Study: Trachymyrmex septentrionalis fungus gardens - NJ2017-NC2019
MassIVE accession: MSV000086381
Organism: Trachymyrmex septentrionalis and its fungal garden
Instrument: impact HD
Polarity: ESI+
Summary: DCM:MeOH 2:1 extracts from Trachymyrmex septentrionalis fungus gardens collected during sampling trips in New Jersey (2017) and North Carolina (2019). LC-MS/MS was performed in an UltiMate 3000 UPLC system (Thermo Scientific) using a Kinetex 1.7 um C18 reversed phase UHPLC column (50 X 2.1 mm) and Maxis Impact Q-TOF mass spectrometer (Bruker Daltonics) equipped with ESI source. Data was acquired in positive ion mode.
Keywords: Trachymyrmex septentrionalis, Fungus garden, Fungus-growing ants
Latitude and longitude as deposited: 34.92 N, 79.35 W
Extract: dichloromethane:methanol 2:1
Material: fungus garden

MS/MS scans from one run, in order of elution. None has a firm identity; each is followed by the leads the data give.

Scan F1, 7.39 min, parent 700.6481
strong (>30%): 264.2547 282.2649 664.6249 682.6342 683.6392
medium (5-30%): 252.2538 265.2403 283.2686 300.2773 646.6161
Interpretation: Best ion formula, uncertain: C42H86NO6+. A better scan would help confirm this. Some main peaks are unassigned, so the spectrum may be mixed.

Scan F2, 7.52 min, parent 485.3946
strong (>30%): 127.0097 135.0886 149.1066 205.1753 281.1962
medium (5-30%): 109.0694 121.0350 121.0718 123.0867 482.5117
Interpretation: Formula: undetermined. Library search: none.

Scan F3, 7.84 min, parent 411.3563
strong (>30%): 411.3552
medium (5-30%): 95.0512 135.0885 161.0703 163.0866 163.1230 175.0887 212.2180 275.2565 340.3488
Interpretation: Low-mass fragments fit 163.1230 C10H15N2+. Formula: undetermined. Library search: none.

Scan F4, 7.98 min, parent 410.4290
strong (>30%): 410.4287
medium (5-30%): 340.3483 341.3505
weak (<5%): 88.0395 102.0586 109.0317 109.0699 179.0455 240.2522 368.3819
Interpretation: Mass differences fit C3H6 to 368.3819. Low-mass fragments fit 88.0395 C3H6NO2+. Formula: undetermined. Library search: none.

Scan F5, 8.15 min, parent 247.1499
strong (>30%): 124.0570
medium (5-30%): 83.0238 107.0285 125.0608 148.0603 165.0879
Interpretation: Formula: undetermined. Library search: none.

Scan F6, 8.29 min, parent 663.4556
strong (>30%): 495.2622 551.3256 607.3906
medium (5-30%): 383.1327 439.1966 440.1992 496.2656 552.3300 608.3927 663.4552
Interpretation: Composition C42H64O4P+; not identified further. A better scan would help confirm this.

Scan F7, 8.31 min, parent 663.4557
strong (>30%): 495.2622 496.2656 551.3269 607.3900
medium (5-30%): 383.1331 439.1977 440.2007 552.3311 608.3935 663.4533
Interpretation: Composition C42H64O4P+; not identified further. A better scan would help confirm this.

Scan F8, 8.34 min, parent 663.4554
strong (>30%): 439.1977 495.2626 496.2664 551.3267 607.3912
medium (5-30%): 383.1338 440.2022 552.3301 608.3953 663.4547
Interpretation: Composition C42H64O4P+; not identified further. A better scan would help confirm this.

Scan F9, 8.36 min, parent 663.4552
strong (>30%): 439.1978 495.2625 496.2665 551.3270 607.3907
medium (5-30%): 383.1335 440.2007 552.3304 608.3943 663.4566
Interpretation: Composition C42H64O4P+; not identified further. A better scan would help confirm this.

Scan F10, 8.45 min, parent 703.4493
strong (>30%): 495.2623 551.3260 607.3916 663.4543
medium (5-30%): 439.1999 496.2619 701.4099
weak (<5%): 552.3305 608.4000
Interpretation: Best ion formula, uncertain: C42H65NaO5P+.
Annotated peaks: 439.1999 C24H33NaO4P+; 495.2623 C28H41NaO4P+; 551.3260 C32H49NaO4P+; 607.3916 C38H56O4P+ (C4H9NaO lost); 663.4543 C42H64O4P+ (HNaO lost)

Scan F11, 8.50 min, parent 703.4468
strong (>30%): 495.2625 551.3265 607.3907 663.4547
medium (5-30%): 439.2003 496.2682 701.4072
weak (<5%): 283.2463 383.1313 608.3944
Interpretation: Best ion formula, uncertain: C42H65NaO5P+.
Annotated peaks: 439.2003 C24H33NaO4P+; 495.2625 C28H41NaO4P+; 551.3265 C32H49NaO4P+; 607.3907 C38H56O4P+ (C4H9NaO lost); 663.4547 C42H64O4P+ (HNaO lost)

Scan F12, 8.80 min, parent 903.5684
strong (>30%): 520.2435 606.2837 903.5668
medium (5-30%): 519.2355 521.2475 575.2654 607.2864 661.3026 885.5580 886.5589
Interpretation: Best ion formula, uncertain: C55H75N4O7+. A better scan would help confirm this.
Annotated peaks: 519.2355 C29H33N3O6+•; 520.2435 C29H34N3O6+; 575.2654 C35H35N4O4+; 661.3026 C39H41N4O6+; 886.5589 C55H74N4O6+•; 903.5668 C55H75N4O7+ (precursor)

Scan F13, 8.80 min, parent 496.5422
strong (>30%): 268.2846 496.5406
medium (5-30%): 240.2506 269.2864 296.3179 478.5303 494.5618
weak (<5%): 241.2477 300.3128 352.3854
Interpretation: Mass differences fit H2O to 478.5303. Formula: undetermined. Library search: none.

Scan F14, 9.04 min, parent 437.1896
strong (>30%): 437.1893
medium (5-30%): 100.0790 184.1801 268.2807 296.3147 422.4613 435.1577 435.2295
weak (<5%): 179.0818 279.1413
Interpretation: Best ion formula, uncertain: C25H29N2O3S+. A better scan would help confirm this.

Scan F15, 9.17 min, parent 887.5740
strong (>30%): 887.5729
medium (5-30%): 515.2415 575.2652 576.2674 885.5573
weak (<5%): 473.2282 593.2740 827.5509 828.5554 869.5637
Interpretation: Mass differences fit H2O to 869.5637, C2H4O2 to 827.5509. Formula: undetermined. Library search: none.
